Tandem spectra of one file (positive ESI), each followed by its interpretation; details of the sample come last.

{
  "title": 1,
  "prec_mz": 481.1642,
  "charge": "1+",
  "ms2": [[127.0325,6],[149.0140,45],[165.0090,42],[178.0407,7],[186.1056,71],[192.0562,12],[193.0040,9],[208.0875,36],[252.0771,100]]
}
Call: [2M+Na]+ of C9H15N3O2S, probably Ergothioneine, C[N+](C)(C)C(Cc1cnc([S-])[nH]1)C(=O)O. Class: Carboxylic acids and derivatives. Another ion of the same compound would help confirm this. Estimated probability 0.70. tR 7.3 min. Collision energy 35.
Peak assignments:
- m/z 127.0325 C5H7N2S+
- m/z 149.0140 C5H6N2NaS+
- m/z 165.0090 C5H6N2NaOS+
- m/z 186.1056 C8H16N3S+ (piece *C(Cc1cnc([S-])[nH]1)[N+](C)(C)C)
- m/z 193.0040 C6H6N2NaO2S+ (piece *C(Cc1cnc([S-])[nH]1)C(=O)O)

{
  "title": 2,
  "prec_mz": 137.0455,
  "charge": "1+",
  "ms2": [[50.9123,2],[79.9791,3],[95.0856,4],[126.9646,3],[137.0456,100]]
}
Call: Best ion formula, uncertain: C5H5N4O+. tR 10.8 min. Collision energy 35.

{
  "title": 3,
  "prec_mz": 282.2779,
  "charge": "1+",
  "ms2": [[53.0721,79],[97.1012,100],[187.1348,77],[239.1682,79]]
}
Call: Composition C18H36NO+; not identified further. Much of the strong signal is not assigned to this ion. tR 16.4 min. Collision energy 35.

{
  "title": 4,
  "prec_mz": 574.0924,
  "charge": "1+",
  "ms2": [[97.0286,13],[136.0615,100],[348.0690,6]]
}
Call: Likely formula C16H25N5O14P2 ([M+H]+, ion C16H26N5O14P2+). Class: Purine nucleotides. Estimated probability 1.00. tR 6.2 min. Collision energy 35.
Peak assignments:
- m/z 97.0286 C5H5O2+
- m/z 136.0615 C5H6N5+
Structure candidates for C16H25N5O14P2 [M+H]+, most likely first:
- CC1OC(OP(=O)(O)OP(=O)(O)OCC2OC(n3cnc4c(N)ncnc43)C(O)C2O)C(O)C(O)C1O 0.17
- CC(OP(=O)(OCC1OC(n2cnc3c(N)ncnc32)C(O)C1O)OP(=O)(O)O)C(O)C(O)C(O)C=O 0.04
- none of these 0.79

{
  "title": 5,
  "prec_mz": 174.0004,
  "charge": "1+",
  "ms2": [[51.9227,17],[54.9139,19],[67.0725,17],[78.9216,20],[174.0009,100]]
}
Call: Reads as inorganic or metal-containing ion. Estimated probability 0.65. tR 19.3 min. Collision energy 35.

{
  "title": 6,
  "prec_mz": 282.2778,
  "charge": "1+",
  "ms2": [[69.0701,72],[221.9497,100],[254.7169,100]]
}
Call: Composition C18H36NO+; not identified further. tR 14.2 min. Collision energy 35.

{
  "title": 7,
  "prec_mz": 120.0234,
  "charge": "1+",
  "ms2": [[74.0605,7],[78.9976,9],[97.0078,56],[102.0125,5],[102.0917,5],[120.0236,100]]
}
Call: Unassigned. tR 17.9 min. Collision energy 35.

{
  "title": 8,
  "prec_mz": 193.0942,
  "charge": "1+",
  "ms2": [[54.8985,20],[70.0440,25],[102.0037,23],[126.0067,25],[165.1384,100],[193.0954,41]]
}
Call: Best ion formula, uncertain: C8H14N2NaO2+. Another ion of the same compound would help confirm this. Much of the strong signal is not assigned to this ion. tR 15.9 min. Collision energy 35.

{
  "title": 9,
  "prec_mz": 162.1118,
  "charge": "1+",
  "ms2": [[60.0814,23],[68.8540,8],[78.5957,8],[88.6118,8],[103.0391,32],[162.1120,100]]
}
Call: Composition C7H16NO3+; not identified further. This scan alone may not settle the call. Estimated probability 0.98. tR 14.0 min. Collision energy 35.
Peak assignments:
- m/z 60.0814 C3H10N+
- m/z 103.0391 C4H7O3+ (loss of C3H9N)
- m/z 162.1120 C7H16NO3+ (precursor)

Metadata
Source: Mus musculus
Acquired on: Thermo Q Exactive Orbitrap
Genotype: Akita (diabetic dam)
Material: placenta
Method: HILIC, polarity switching, 13C-glucose tracing
This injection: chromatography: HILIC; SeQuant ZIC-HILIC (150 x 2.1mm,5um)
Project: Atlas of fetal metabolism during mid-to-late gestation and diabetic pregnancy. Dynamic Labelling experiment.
